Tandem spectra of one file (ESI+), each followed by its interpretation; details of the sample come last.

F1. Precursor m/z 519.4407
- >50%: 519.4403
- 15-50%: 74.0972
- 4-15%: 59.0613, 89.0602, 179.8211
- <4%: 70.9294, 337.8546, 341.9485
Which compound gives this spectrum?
Best ion formula, uncertain: C31H60NaO4+. Another ion of the same compound would help confirm this. Observed at 30 s.

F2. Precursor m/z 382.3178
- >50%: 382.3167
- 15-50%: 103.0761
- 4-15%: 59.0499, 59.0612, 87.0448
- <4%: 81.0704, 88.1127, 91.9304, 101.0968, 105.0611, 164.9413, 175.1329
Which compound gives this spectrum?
Small ions: 88.1127 C5H14N+, 87.0448 C4H7O2+, 81.0704 C6H9+, 59.0612 C2H7N2+, 59.0499 C3H7O+. Candidate ion formulas, none certain: C20H40N5O2+ 0.33. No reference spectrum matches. Observed at 18 s.

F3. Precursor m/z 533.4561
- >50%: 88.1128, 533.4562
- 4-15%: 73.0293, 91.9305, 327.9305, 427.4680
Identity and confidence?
The ion is C32H62NaO4+. Another ion of the same compound would help confirm this. Observed at 39 s.

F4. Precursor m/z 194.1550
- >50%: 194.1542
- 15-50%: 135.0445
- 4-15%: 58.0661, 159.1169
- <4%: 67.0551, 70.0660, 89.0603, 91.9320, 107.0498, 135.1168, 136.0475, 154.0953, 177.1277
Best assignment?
Ion C12H20NO+, likely [M+H]+ of C12H19NO; structure open. Observed at 41 s.

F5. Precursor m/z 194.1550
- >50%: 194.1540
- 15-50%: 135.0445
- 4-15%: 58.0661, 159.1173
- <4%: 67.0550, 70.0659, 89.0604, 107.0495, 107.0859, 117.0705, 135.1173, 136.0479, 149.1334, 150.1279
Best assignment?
Ion C12H20NO+, likely [M+H]+ of C12H19NO; structure open. Observed at 24 s.

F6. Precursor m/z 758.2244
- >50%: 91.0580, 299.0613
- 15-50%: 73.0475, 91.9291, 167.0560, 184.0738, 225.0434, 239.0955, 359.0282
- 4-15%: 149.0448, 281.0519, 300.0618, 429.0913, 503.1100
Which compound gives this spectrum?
Reads as siloxane background ion. Confidence 0.95. Observed at 44 s.

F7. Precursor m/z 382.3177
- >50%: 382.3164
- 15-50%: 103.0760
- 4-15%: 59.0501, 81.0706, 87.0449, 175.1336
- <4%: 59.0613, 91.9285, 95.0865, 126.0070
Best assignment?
Small ions: 95.0865 C7H11+, 87.0449 C4H7O2+, 81.0706 C6H9+, 59.0613 C2H7N2+, 59.0501 C3H7O+. Candidate ion formulas, none certain: C20H40N5O2+ 0.42. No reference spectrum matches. Observed at 43 s.

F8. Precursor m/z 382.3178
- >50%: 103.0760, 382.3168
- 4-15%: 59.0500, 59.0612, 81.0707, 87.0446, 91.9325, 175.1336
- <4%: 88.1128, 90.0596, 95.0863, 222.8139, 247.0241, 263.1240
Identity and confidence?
Small ions: 87.0446 C4H7O2+, 81.0707 C6H9+, 59.0612 C2H7N2+, 59.0500 C3H7O+. Formula: undetermined. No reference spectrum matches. Observed at 26 s.

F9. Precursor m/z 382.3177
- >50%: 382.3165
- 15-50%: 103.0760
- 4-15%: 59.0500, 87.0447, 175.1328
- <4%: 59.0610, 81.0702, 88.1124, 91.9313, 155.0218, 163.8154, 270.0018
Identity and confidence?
Small ions: 88.1124 C5H14N+, 87.0447 C4H7O2+, 81.0702 C6H9+, 59.0500 C3H7O+. Formula: undetermined. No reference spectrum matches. Observed at 9 s.

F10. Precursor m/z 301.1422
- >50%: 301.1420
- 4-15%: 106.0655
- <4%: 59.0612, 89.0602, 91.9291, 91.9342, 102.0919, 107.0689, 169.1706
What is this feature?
Small ions: 169.1706 C10H21N2+, 106.0655 C7H8N+, 89.0602 C4H9O2+, 59.0612 C2H7N2+. Formula: undetermined. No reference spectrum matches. Observed at 44 s.

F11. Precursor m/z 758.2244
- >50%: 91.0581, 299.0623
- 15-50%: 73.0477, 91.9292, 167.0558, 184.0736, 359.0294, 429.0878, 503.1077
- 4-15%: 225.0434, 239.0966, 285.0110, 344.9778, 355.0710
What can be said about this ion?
Reads as siloxane background ion. Confidence 0.95. Observed at 12 s.

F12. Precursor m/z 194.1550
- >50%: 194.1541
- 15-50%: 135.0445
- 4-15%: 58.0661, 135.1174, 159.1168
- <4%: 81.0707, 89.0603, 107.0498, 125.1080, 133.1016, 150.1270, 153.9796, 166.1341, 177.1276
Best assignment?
Ion C12H20NO+, likely [M+H]+ of C12H19NO; structure open. Observed at 14 s.

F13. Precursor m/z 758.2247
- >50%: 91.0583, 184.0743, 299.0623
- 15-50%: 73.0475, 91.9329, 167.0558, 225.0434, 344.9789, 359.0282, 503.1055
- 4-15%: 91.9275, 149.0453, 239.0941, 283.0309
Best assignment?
Reads as siloxane background ion. Confidence 0.95. Observed at 35 s.

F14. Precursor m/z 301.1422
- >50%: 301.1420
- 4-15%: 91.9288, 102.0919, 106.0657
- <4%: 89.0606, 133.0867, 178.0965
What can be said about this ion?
Small ions: 106.0657 C7H8N+, 89.0606 C4H9O2+. Formula: undetermined. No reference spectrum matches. Observed at 19 s.

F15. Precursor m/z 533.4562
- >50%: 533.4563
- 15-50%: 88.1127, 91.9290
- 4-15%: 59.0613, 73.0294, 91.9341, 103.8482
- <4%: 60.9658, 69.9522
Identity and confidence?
The ion is C32H62NaO4+. Another ion of the same compound would help confirm this. Observed at 4 s.

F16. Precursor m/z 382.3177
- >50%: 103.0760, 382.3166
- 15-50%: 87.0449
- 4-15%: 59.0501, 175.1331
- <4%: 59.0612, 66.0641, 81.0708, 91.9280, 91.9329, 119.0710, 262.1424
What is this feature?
Small ions: 119.0710 C5H11O3+, 87.0449 C4H7O2+, 81.0708 C6H9+, 59.0612 C2H7N2+, 59.0501 C3H7O+. Candidate ion formulas, none certain: C20H40N5O2+ 0.34. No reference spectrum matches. Observed at 35 s.

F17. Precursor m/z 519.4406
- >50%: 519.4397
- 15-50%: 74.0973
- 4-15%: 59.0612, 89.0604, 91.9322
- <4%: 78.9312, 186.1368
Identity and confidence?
The ion is C31H60NaO4+. Another ion of the same compound would help confirm this. Observed at 4 s.

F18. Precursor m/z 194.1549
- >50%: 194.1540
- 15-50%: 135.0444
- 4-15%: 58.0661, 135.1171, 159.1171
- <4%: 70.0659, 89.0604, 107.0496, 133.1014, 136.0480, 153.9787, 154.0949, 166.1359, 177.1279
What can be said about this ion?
Ion C12H20NO+, likely [M+H]+ of C12H19NO; structure open. Observed at 5 s.

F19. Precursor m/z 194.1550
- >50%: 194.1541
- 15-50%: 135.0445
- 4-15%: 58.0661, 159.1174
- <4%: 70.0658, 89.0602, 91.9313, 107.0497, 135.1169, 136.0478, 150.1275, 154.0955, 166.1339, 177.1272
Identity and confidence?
Ion C12H20NO+, likely [M+H]+ of C12H19NO; structure open. Observed at 49 s.

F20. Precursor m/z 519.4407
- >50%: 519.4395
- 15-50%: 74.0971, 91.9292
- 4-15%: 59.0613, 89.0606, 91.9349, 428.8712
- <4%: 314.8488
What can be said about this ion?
The ion is C31H60NaO4+. Another ion of the same compound would help confirm this. Observed at 13 s.

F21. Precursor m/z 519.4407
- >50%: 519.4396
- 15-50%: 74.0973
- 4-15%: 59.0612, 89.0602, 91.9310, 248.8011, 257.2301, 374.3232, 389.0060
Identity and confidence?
The ion is C31H60NaO4+. Another ion of the same compound would help confirm this. Observed at 48 s.

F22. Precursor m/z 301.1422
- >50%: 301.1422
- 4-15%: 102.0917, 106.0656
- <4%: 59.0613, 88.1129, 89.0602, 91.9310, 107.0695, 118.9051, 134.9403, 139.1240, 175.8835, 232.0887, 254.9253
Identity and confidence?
Small ions: 139.1240 C8H15N2+, 106.0656 C7H8N+, 89.0602 C4H9O2+, 88.1129 C5H14N+, 59.0613 C2H7N2+. Formula: undetermined. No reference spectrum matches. Observed at 27 s.

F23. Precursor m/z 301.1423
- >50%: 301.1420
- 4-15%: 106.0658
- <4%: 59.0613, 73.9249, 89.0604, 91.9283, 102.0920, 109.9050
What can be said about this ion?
Small ions: 106.0658 C7H8N+, 89.0604 C4H9O2+, 59.0613 C2H7N2+. Formula: undetermined. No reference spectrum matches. Observed at 10 s.

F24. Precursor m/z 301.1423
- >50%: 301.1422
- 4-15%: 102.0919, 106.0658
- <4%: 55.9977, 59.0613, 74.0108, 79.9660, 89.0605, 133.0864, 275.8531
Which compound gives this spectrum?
Small ions: 106.0658 C7H8N+, 89.0605 C4H9O2+, 59.0613 C2H7N2+. Formula: undetermined. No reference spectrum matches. Observed at 53 s.

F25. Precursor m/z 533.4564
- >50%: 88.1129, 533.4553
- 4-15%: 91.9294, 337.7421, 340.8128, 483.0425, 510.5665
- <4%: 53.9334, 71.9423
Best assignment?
The ion is C32H62NaO4+. Another ion of the same compound would help confirm this. Observed at 13 s.

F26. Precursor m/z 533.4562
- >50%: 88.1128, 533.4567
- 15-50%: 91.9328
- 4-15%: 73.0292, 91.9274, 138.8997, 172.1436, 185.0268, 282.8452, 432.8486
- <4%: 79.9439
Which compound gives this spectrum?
The ion is C32H62NaO4+. Another ion of the same compound would help confirm this. Observed at 30 s.

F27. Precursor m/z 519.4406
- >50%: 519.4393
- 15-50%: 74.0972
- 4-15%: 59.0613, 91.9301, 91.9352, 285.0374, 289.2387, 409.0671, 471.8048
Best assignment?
Best ion formula, uncertain: C31H60NaO4+. Another ion of the same compound would help confirm this. Observed at 39 s.

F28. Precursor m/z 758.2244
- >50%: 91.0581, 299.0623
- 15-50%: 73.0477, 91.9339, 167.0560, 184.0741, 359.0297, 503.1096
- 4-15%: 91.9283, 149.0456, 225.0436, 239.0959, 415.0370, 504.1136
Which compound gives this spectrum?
Reads as siloxane background ion. Confidence 0.95. Observed at 52 s.

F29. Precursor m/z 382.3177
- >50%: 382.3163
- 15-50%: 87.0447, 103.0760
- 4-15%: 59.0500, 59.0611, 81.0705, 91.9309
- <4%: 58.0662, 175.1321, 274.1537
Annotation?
Small ions: 87.0447 C4H7O2+, 81.0705 C6H9+, 59.0611 C2H7N2+, 59.0500 C3H7O+, 58.0662 C3H8N+. Candidate ion formulas, none certain: C20H40N5O2+ 0.37. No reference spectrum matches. Observed at 52 s.

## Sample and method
Sample origin: Homo sapiens
Mass spectrometer: Q-Exactive
Preparation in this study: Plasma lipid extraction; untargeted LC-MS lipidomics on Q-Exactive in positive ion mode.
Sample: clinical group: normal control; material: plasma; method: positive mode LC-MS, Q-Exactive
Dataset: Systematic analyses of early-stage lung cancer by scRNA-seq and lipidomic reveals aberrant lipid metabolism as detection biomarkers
